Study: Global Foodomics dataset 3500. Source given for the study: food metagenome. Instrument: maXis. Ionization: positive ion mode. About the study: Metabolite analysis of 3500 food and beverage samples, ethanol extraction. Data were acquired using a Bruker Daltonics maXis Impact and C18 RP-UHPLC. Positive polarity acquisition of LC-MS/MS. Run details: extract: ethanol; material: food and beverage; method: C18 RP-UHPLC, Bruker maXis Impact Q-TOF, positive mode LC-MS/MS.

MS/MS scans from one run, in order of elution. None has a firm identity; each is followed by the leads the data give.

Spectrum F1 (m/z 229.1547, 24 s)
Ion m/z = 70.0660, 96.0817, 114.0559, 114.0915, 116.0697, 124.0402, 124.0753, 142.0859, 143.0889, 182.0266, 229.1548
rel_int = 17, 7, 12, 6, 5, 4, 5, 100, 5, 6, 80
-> Tentatively Tmap, CC(C(=O)N1CCCC1C(=O)[O-])[N+](C)(C)C (C11H21N2O3, [M]+). This scan alone may not settle the call. Estimated probability 0.60.
Chance of each structure for C11H20N2O3 [M]+: Tmap, CC(C(=O)N1CCCC1C(=O)[O-])[N+](C)(C)C (60%); other (40%)
Peak assignments: 229.1548 C11H21N2O3+ (precursor); 142.0859 C7H12NO2+ (loss of C4H9NO); 124.0753 C7H10NO+; 116.0697 C5H10NO2+; 114.0915 C6H12NO+; 70.0660 C4H8N+

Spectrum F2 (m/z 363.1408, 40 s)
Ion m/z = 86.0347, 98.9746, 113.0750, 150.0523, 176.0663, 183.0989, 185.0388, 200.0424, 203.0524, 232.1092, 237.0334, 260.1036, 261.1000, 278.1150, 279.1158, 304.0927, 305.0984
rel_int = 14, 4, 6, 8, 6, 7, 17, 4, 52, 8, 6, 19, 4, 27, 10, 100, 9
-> Not annotated.

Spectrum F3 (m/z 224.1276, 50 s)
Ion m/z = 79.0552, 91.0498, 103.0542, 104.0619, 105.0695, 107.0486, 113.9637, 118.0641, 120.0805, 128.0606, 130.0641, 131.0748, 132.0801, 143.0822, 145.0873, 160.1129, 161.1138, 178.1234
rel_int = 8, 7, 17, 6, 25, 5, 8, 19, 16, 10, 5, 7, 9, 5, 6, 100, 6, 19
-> Fragments with one fitting formula: 132.0801 C9H10N+, 120.0805 C8H10N+, 105.0695 C8H9+, 103.0542 C8H7+. Commonly read as 120.0805 (phenylalanine immonium), though other structures fit.

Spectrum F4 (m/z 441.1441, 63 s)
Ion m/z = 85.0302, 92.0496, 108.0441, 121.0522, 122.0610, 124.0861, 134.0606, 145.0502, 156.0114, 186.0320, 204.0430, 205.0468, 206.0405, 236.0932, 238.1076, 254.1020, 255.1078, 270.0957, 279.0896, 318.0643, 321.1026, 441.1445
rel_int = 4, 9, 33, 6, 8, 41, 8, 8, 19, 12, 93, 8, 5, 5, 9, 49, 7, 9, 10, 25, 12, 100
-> Likely Cc1cc(C)nc(NS(=O)(=O)c2ccc(NC3OC(CO)C(O)C(O)C3O)cc2)n1 (C18H24N4O7S, [M+H]+). Estimated probability 0.76.
Chance of each structure for C18H24N4O7S [M+H]+: Cc1cc(C)nc(NS(=O)(=O)c2ccc(NC3OC(CO)C(O)C(O)C3O)cc2)n1 (76%); other (24%)
Peak assignments: 441.1445 C18H25N4O7S+ (precursor); 321.1026 C16H19NO4S+•; 318.0643 C12H16NO7S+; 254.1020 C12H16NO5+; 238.1076 C12H16NO4+; 206.0405 C5H8N3O6+; 204.0430 C6H10N3O3S+; 156.0114 C6H6NO2S+; 134.0606 C8H8NO+; 124.0861 C6H10N3+; 108.0441 C6H6NO+; 92.0496 C6H6N+

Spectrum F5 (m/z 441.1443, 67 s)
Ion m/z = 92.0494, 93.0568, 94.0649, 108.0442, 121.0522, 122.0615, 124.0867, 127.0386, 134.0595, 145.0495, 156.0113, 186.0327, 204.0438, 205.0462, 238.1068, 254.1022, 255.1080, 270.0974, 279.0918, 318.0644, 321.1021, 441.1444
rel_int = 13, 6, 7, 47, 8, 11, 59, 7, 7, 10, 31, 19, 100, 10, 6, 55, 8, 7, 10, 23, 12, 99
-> Likely Cc1cc(C)nc(NS(=O)(=O)c2ccc(NC3OC(CO)C(O)C(O)C3O)cc2)n1 (C18H24N4O7S, [M+H]+). Class: Benzene and substituted derivatives. Estimated probability 0.77.
Chance of each structure for C18H24N4O7S [M+H]+: Cc1cc(C)nc(NS(=O)(=O)c2ccc(NC3OC(CO)C(O)C(O)C3O)cc2)n1 (77%); other (23%)
Peak assignments: 441.1444 C18H25N4O7S+ (precursor); 321.1021 C14H17N4O3S+; 318.0644 C12H16NO7S+; 270.0974 C12H16NO6+; 254.1022 C12H16NO5+; 238.1068 C12H16NO4+; 156.0113 C6H6NO2S+; 145.0495 C6H9O4+; 134.0595 C8H8NO+; 127.0386 C6H7O3+; 124.0867 C6H10N3+; 108.0442 C6H6NO+; 94.0649 C6H8N+; 92.0494 C6H6N+

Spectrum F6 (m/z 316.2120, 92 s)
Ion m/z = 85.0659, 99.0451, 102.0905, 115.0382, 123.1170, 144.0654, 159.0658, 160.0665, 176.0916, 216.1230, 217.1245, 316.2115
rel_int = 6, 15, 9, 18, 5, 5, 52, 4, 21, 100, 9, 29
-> Tentatively COC(=O)CCC(=O)OCCN1C(C)(C)CC(O)CC1(C)C (C16H29NO5, [M+H]+). Estimated probability 0.65.
Chance of each structure for C16H29NO5 [M+H]+: COC(=O)CCC(=O)OCCN1C(C)(C)CC(O)CC1(C)C (65%); C=C(CC(=O)OC)OOCCN1C(C)(C)CC(O)CC1(C)C (6%); COC(=O)CCC(=O)OCCN1C(C)(C)CCC(O)C1(C)C (3%); other (26%)
Peak assignments: 316.2115 C16H30NO5+ (precursor); 216.1230 C10H18NO4+; 176.0916 C7H14NO4+; 159.0658 C7H11O4+; 144.0654 C6H10NO3+; 123.1170 C9H15+; 115.0382 C5H7O3+; 102.0905 C5H12NO+

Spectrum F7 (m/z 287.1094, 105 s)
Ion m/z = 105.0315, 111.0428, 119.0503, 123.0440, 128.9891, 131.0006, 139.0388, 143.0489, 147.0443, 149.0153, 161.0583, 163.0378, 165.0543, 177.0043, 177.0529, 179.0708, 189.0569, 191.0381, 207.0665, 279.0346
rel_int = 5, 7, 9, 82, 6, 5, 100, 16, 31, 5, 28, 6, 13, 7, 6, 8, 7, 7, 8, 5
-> Fragments with one fitting formula: 123.0440 C7H7O2+.

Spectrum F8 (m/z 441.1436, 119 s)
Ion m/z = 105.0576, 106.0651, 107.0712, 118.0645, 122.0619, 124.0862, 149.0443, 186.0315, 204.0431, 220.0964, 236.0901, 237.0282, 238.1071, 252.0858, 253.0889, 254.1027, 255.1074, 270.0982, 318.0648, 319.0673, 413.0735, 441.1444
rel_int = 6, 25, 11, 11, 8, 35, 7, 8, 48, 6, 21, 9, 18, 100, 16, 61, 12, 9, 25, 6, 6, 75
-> Fragments with one fitting formula: 149.0443 C5H9O5+, 124.0862 C6H10N3+, 118.0645 C8H8N+, 106.0651 C7H8N+. Candidate ion formulas, none certain: C18H25N4O7S+ 0.23.

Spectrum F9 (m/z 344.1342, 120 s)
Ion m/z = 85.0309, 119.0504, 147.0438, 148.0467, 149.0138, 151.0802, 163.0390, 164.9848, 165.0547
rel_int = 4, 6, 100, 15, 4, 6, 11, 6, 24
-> Tentatively Coumaroyl Hexoside, O=C(C=Cc1ccc(O)cc1)OC1OC(CO)C(O)C(O)C1O or a related isomer (C15H18O8, [M+NH4]+). Class: Cinnamic acids and derivatives. Estimated probability 0.56.
Chance of each structure for C15H18O8 [M+NH4]+: Coumaroyl Hexoside, O=C(C=Cc1ccc(O)cc1)OC1OC(CO)C(O)C(O)C1O (56%); O=C(C=Cc1ccccc1O)OC1OC(CO)C(O)C(O)C1O (5%); O=C(C=Cc1ccc(O)cc1)OCC1OC(O)C(O)C(O)C1O (4%); O=C(O)C=Cc1ccc(OC2OC(CO)C(O)C(O)C2O)cc1 (4%); other (31%)
Peak assignments: 165.0547 C9H9O3+; 163.0390 C9H7O3+; 147.0438 C9H7O2+

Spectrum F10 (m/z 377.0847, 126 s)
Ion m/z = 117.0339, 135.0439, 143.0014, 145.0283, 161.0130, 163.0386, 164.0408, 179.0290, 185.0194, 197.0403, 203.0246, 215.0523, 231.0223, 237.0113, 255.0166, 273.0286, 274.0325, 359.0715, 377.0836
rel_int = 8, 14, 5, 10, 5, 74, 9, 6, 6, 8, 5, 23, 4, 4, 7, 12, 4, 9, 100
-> Tentatively Chlorogenic Acid, O=C(C=Cc1ccc(O)c(O)c1)OC1CC(O)(C(=O)O)CC(O)C1O (C16H18O9, [M+Na]+). Estimated probability 0.55.
Chance of each structure for C16H18O9 [M+Na]+: Chlorogenic Acid, O=C(C=Cc1ccc(O)c(O)c1)OC1CC(O)(C(=O)O)CC(O)C1O (55%); Cryptochlorogenic acid, O=C(C=Cc1ccc(O)c(O)c1)OC1C(O)CC(O)(C(=O)O)CC1O (13%); 1-Caffeoylquinic acid, O=C(C=Cc1ccc(O)c(O)c1)OC1(C(=O)O)CC(O)C(O)C(O)C1 (5%); other (27%)
Peak assignments: 377.0836 C16H18NaO9+ (precursor); 215.0523 C7H12NaO6+; 163.0386 C9H7O3+; 145.0283 C9H5O2+; 135.0439 C8H7O2+; 117.0339 C8H5O+

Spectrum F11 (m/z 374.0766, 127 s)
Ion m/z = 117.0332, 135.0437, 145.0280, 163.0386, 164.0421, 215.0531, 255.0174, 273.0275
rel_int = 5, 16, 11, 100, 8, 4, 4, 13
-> No confident match or formula.

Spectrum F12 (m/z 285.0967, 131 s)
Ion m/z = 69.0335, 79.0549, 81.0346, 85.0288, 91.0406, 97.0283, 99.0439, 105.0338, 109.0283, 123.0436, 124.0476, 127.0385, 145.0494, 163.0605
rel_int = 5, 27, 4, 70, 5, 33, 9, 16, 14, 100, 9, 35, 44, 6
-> [M+H]+ of C13H16O7; probably Benzoyl-beta-D-glucoside, O=C(OC1OC(CO)C(O)C(O)C1O)c1ccccc1 or a near isomer. Class: Organooxygen compounds. Estimated probability 0.74.
Chance of each structure for C13H16O7 [M+H]+: Benzoyl-beta-D-glucoside, O=C(OC1OC(CO)C(O)C(O)C1O)c1ccccc1 (74%); other (26%)
Peak assignments: 163.0605 C6H11O5+; 145.0494 C6H9O4+; 127.0385 C6H7O3+; 123.0436 C7H7O2+; 109.0283 C6H5O2+; 105.0338 C7H5O+; 99.0439 C5H7O2+; 97.0283 C5H5O2+; 85.0288 C4H5O2+; 79.0549 C6H7+; 69.0335 C4H5O+

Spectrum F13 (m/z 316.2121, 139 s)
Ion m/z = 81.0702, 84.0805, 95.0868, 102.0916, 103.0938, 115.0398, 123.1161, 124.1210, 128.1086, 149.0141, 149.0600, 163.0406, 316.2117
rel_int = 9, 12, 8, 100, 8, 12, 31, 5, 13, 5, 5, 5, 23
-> Ion C16H30NO5+, likely [M+H]+ of C16H29NO5; structure open. Class: Fatty Acyls. Estimated probability 0.87.
Chance of each structure for C16H29NO5 [M+H]+: COC(=O)CCC(=O)OCCN1C(C)(C)CC(O)CC1(C)C (21%); COC(=O)CCC(=O)OC1CC(C)(C)N(CCO)C(C)(C)C1 (in silico) (6%); other (73%)
Peak assignments: 316.2117 C16H30NO5+ (precursor); 149.0600 C9H9O2+; 123.1161 C9H15+; 115.0398 C5H7O3+; 102.0916 C5H12NO+; 84.0805 C5H10N+; 81.0702 C6H9+

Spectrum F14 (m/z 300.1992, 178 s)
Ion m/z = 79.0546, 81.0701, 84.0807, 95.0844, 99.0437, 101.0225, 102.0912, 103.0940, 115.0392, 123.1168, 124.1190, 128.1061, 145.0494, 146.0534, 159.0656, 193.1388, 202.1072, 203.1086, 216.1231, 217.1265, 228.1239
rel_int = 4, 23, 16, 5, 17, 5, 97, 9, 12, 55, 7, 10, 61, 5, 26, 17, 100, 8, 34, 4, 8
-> Reads as magnesium adduct ion (MgC12H31NO4Na+). Estimated probability 0.56.

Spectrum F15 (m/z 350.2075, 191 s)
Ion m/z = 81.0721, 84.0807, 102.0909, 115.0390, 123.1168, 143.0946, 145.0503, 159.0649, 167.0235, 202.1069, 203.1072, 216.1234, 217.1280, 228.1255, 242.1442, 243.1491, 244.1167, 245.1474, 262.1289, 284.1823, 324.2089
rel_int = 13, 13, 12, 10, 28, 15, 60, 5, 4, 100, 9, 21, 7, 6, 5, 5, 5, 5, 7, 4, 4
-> Fragments with one fitting formula: 123.1168 C9H15+, 115.0390 C5H7O3+, 102.0909 C5H12NO+, 84.0807 C5H10N+.

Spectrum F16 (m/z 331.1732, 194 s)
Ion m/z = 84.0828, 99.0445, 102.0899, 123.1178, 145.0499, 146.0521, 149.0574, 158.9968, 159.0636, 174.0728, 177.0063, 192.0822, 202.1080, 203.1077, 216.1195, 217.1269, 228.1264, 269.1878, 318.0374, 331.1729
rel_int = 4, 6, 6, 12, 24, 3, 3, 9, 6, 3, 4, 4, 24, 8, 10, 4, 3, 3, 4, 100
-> Composition C14H28NaO7+; not identified further. Another ion of the same compound would help confirm this.

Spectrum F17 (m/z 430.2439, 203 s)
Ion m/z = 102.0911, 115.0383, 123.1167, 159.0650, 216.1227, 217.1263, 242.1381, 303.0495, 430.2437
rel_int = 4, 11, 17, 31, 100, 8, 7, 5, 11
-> Likely COC(=O)CCC(=O)OCCN1C(C)(C)CC(OC(=O)CCC(=O)OC)CC1(C)C (C21H35NO8, [M+H]+). Class: Carboxylic acids and derivatives. Estimated probability 0.78.
Chance of each structure for C21H35NO8 [M+H]+: COC(=O)CCC(=O)OCCN1C(C)(C)CC(OC(=O)CCC(=O)OC)CC1(C)C (78%); other (22%)
Peak assignments: 430.2437 C21H36NO8+ (precursor); 242.1381 C12H20NO4+; 216.1227 C10H18NO4+; 159.0650 C7H11O4+; 123.1167 C9H15+; 115.0383 C5H7O3+; 102.0911 C5H12NO+

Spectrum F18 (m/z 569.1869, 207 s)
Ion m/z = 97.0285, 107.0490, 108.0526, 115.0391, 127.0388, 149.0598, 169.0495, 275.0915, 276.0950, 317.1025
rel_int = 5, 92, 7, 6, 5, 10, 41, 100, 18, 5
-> Ion C26H33O14+, likely [M+H]+ of C26H32O14; structure open. Class: Flavonoids. Estimated probability 1.00.
Chance of each structure for C26H32O14 [M+H]+: O=C(CCc1ccc(O)cc1)c1c(O)cc(O)cc1OC1OC(COC2OCC(O)C(O)C2O)C(O)C(O)C1O (30%); Phloretin xylosyl-galactoside, O=C(CCc1ccc(O)cc1)c1c(O)cc(O)cc1OC1OC(CO)C(O)C(O)C1OC1OC(CO)C(O)C1O (4%); other (66%)
Peak assignments: 317.1025 C17H17O6+; 275.0915 C15H15O5+; 169.0495 C8H9O4+; 149.0598 C9H9O2+; 127.0388 C6H7O3+; 115.0391 C5H7O3+; 107.0490 C7H7O+; 97.0285 C5H5O2+

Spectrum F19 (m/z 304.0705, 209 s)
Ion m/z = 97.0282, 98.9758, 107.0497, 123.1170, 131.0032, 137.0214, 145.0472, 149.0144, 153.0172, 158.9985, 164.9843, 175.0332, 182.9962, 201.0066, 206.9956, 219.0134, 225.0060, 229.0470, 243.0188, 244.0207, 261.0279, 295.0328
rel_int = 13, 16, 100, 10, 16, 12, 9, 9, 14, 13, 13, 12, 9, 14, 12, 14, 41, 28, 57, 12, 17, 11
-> Reads as calcium adduct ion (CaC10H18NO7+). Estimated probability 0.62.

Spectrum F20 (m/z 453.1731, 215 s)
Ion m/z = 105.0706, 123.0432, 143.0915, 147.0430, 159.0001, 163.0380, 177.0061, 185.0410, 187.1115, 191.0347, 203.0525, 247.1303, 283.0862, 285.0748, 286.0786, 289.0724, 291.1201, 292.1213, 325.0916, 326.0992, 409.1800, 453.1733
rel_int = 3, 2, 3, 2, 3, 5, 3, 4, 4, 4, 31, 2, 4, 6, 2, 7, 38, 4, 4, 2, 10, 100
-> Ion formula probably C20H30NaO10+. Estimated probability 0.66.
Peak assignments: 453.1733 C20H30NaO10+ (precursor); 325.0916 C15H17O8+; 291.1201 C14H20NaO5+; 247.1303 C13H20NaO3+; 203.0525 C6H12NaO6+; 187.1115 C13H15O+; 185.0410 C6H10NaO5+; 163.0380 C9H7O3+; 147.0430 C9H7O2+; 123.0432 C7H7O2+; 105.0706 C8H9+

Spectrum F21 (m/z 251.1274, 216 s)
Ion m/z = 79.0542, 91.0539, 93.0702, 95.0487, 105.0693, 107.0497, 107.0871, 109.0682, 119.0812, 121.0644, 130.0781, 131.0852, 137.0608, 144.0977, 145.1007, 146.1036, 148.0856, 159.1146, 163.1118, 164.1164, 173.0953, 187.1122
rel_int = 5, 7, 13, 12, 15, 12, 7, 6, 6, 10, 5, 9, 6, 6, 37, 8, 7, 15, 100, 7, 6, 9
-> Ion C14H19O4+, likely [M+H]+ of C14H18O4; structure open. Estimated probability 0.73.
Peak assignments: 187.1122 C13H15O+ (loss of CH2O2 + H2O); 173.0953 C12H13O+ (loss of C2H6O3); 163.1118 C11H15O+ (loss of C3H4O3); 145.1007 C11H13+; 131.0852 C10H11+; 121.0644 C8H9O+; 107.0497 C7H7O+; 105.0693 C8H9+; 95.0487 C6H7O+; 93.0702 C7H9+; 91.0539 C7H7+; 79.0542 C6H7+

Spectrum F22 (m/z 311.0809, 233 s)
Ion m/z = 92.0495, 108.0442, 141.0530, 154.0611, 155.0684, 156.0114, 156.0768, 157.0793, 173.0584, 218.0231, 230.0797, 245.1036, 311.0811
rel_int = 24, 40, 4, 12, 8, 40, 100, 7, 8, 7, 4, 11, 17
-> Likely Sulfadimethoxine, COc1cc(NS(=O)(=O)c2ccc(N)cc2)nc(OC)n1 (C12H14N4O4S, [M+H]+). Class: Benzene and substituted derivatives. Estimated probability 0.79.
Chance of each structure for C12H14N4O4S [M+H]+: Sulfadimethoxine, COc1cc(NS(=O)(=O)c2ccc(N)cc2)nc(OC)n1 (79%); sulphamoprine, COc1cc(OC)nc(NS(=O)(=O)c2ccc(N)cc2)n1 (9%); Sulfadoxine, COc1ncnc(NS(=O)(=O)c2ccc(N)cc2)c1OC (5%); other (7%)
Peak assignments: 311.0811 C12H15N4O4S+ (precursor); 245.1036 C12H13N4O2+ (loss of H2O2S); 218.0231 C6H8N3O4S+ (loss of C6H7N); 156.0768 C6H10N3O2+; 156.0114 C6H6NO2S+; 154.0611 C6H8N3O2+; 108.0442 C6H6NO+; 92.0495 C6H6N+
